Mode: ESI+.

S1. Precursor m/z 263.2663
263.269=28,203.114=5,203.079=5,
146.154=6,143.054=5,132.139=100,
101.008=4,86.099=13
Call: The ion at 132.139 would be the monomer if this is a proton-bound dimer. Retention 9.9 min.

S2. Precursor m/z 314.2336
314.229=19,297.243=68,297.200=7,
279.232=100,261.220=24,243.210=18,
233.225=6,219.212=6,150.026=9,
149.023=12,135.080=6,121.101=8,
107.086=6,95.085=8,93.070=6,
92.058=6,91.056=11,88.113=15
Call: Low-mass fragments fit 121.101 C9H13+, 95.085 C7H11+, 88.113 C5H14N+. Retention 17.6 min.

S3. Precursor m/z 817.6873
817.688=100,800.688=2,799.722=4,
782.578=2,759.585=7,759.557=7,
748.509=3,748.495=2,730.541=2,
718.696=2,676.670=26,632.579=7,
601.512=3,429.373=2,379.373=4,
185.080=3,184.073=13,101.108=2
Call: Precursor loses C2H8NO4P to 676.670. Low-mass fragments fit 101.108 C5H13N2+. Retention 9.1 min.

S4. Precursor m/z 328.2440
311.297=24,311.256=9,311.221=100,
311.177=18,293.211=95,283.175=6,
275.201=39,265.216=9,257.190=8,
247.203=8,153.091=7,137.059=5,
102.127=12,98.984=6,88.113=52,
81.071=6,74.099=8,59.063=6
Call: Low-mass fragments fit 102.127 C6H16N+, 88.113 C5H14N+. Retention 14.9 min.

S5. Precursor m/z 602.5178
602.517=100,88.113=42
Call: Low-mass fragments fit 88.113 C5H14N+. Formula candidates: C38H68NO4+, score 0.16. Retention 15.5 min.

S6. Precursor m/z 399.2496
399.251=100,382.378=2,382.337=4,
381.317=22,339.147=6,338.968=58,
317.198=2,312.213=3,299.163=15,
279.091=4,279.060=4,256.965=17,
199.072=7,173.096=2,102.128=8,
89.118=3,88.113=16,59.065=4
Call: Tentative composition C18H40O7P+. The call may need more than this one scan. Retention 16.9 min.

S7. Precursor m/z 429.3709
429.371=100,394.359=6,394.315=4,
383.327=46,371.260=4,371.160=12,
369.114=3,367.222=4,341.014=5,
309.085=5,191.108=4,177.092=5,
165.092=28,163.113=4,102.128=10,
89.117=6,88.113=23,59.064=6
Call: Precursor loses C2H6O to 383.327. Tentative composition C29H49O2+. The call may need more than this one scan. Retention 13.1 min.

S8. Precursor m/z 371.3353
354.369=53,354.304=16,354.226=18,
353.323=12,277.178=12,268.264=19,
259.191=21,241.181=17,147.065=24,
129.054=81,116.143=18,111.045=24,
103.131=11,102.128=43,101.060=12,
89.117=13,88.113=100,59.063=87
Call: Precursor loses H2O to 353.323. Low-mass fragments fit 111.045 C6H7O2+, 102.128 C6H16N+, 88.113 C5H14N+. Retention 13.5 min.

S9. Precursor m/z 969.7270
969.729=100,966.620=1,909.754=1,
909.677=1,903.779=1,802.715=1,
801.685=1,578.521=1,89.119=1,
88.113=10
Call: Tentative composition C61H102KO6+. This ion alone may not settle the call. Retention 10.2 min.

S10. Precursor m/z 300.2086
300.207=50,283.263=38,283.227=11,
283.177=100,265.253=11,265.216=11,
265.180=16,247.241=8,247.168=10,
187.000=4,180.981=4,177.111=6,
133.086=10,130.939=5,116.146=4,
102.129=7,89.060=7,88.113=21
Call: Low-mass fragments fit 102.129 C6H16N+, 89.060 C4H9O2+. Retention 12.2 min.

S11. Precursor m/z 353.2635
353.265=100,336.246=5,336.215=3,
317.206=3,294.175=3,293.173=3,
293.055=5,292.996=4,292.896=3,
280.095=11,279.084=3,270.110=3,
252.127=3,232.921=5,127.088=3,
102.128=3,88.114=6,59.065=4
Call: Low-mass fragments fit 127.088 C6H11N2O+, 102.128 C6H16N+. Retention 13.1 min.

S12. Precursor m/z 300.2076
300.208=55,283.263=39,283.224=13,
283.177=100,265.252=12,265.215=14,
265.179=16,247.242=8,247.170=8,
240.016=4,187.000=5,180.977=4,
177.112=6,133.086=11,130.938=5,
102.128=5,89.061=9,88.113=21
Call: Low-mass fragments fit 102.128 C6H16N+, 89.061 C4H9O2+, 88.113 C5H14N+. Retention 17.6 min.

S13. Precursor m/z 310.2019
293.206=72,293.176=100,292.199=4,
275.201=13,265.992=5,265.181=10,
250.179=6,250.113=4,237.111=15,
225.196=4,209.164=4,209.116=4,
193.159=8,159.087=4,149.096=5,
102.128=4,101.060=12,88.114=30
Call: Precursor loses NH3 to 293.176, CH3NO to 265.181. Retention 12.6 min.

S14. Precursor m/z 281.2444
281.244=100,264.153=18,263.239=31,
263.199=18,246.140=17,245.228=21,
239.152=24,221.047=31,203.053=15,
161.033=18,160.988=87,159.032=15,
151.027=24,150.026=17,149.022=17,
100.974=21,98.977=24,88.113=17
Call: Low-mass fragments fit 88.113 C5H14N+. Retention 13.9 min.

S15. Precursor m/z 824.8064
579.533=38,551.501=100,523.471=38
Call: Tentative composition C52H106NO5+. Some main peaks are unassigned, so the spectrum may be mixed. Retention 10.5 min.

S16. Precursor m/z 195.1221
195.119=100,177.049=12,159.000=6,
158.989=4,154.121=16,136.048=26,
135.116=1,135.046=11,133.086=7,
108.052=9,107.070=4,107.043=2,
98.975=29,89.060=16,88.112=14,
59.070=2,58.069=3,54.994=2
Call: Precursor loses C3H9N to 136.048. Low-mass fragments fit 107.070 C4H11O3+, 89.060 C4H9O2+, 88.112 C5H14N+. Often a marker: 89.060 (polyethylene glycol unit); isomers are possible. Retention 17.9 min.

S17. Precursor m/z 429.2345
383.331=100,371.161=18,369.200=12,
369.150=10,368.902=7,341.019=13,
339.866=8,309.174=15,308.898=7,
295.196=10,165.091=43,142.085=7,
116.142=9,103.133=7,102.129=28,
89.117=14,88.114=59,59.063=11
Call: Low-mass fragments fit 116.142 C7H18N+, 102.129 C6H16N+. Retention 15.0 min.

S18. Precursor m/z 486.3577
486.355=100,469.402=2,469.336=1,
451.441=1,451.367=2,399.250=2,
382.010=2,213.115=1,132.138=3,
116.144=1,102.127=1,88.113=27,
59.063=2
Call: Low-mass fragments fit 132.138 C7H18NO+, 102.127 C6H16N+, 88.113 C5H14N+. Retention 16.7 min.

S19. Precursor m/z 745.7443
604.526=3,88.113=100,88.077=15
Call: Low-mass fragments fit 88.113 C5H14N+, 88.077 C4H10NO+. Retention 9.2 min.

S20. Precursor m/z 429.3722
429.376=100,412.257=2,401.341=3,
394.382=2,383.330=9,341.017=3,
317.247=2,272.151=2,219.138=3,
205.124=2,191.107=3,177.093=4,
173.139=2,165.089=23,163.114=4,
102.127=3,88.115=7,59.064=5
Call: Precursor loses C2H4 to 401.341, C2H6O to 383.330. Composition C29H49O2+; not identified further. Retention 8.8 min.

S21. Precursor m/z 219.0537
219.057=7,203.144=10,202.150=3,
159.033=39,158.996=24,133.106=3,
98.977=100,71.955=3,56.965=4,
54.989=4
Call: Reads as metal adduct ion. Confidence 0.60. Retention 8.4 min.

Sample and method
Study design: Glioblastoma stem-like cells (GSC 8-11) were transduced with lentiviral shRNA against ACADM (two hairpins) or a scrambled control to see how lipid levels change when ACADM is knocked down. Each sample was split into four replicates for lipidomics.
Run type: pooled QC
Data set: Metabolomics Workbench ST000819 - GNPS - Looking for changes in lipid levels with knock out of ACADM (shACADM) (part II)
Keywords: Metabolomics Workbench, ST000819, MS analysis
